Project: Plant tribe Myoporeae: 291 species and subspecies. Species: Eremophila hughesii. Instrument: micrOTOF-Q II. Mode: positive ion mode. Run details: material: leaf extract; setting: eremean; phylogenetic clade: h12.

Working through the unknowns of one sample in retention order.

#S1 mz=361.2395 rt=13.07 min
strong (>30%): 301.2168 [C20H29O2+ (C2H4O2 lost)] 131.0874 145.1014 [C11H13+]
medium (5-30%): 159.1145 302.2239 245.1545 [C16H21O2+] 199.1530 95.0865 [C7H11+] 159.1431 227.1804 [C17H23+] 119.0843 [C9H11+] 143.0851 [C11H11+] 227.1429 [C16H19O+] 151.1161 107.0861 [C8H11+] 185.1253 173.1367 173.1696 132.0945 133.1039 171.1117 183.1118
Likely formula C22H32O4 ([M+H]+, ion C22H33O4+).

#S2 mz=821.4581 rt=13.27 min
strong (>30%): 375.2168 [C22H31O5+] 297.1736 393.2270 [C22H33O6+] 376.2201 315.1871
medium (5-30%): 333.2098 113.0952 [C7H13O+] 309.1676 [C17H25O5+] 201.1274 [C14H17O+] 357.2057 [C22H29O4+] 323.1861 [C18H27O5+] 394.2327 175.1450 334.2116 298.1815 357.2600 377.2316 [C22H33O5+] 203.1440 [C14H19O+] 411.2466 255.1585 [C14H23O4+] 316.2048 205.1563 [C14H21O+]
Tentative composition C44H69O14+. A better scan would help confirm this.
Chance of each structure for C22H34O7 [2M+H]+: Forskolin, C=CC1(C)CC(=O)C2(O)C(C)(O1)C(OC(C)=O)C(O)C1C(C)(C)CCC(O)C12C (0.30); Isoforskolin, C=CC1(C)CC(=O)C2(O)C(C)(O1)C(O)C(OC(C)=O)C1C(C)(C)CCC(O)C12C (0.08); none of these (0.62)

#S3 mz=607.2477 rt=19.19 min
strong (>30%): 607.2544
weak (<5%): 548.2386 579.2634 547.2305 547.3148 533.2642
Tentative composition C32H40NaO10+. A better scan would help confirm this.

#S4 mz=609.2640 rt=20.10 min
strong (>30%): 609.2710 [precursor]
medium (5-30%): 591.2604 [C32H40NaO9+ (H2O lost)]
weak (<5%): 532.2399 592.2643 607.3813 534.2832 606.9210
Tentative composition C32H42NaO10+. A better scan would help confirm this.

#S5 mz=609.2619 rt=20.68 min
strong (>30%): 609.2696 [precursor]
medium (5-30%): 591.2596 [C32H40NaO9+ (H2O lost)]
weak (<5%): 592.2550 559.2436 531.2305 [C30H36NaO7+ (C2H6O3 lost)] 591.4310 560.2401 549.2479 550.2601 593.2605 594.2555 532.3134 577.2478 515.1938
Tentative composition C32H42NaO10+. A better scan would help confirm this.

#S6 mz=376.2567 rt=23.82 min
strong (>30%): 376.2550 [precursor]
medium (5-30%): 302.1855 [C17H24N3O2+ (C4H10O lost)] 292.2001 [C16H26N3O2+ (C5H8O lost)] 293.1895 121.1145
Tentatively CC(C)(C)C(=O)Nc1cc(NC(=O)C(C)(C)C)cc(NC(=O)C(C)(C)C)c1 (C21H33N3O3, [M+H]+). A better scan would help confirm this.
Chance of each structure for C21H33N3O3 [M+H]+: CC(C)(C)C(=O)Nc1cc(NC(=O)C(C)(C)C)cc(NC(=O)C(C)(C)C)c1 (0.60); none of these (0.40)

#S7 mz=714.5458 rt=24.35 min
strong (>30%): 534.4896 [C34H64NO3+] 696.5431 [C40H74NO8+ (H2O lost)] 516.4839 535.4879 [C38H63O+] 262.2540 [C18H32N+] 517.4874 [C31H65O5+] 697.5364
medium (5-30%): 518.4821 [C30H64NO5+] 504.4703 245.2244 [C18H29+] 696.7818 536.4903 679.5092 [C40H71O8+ (H2O + NH3 lost)] 272.2613 [C16H34NO2+] 698.5537 519.5160 [C35H67O2+] 698.4908 133.1006 [C10H13+] 263.2643 280.2884
Tentative composition C40H76NO9+. A better scan would help confirm this.

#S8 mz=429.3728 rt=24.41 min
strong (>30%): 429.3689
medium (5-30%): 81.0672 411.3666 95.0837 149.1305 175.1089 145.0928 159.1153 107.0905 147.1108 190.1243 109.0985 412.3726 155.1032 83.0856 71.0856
Composition C29H49O2+; not identified further.
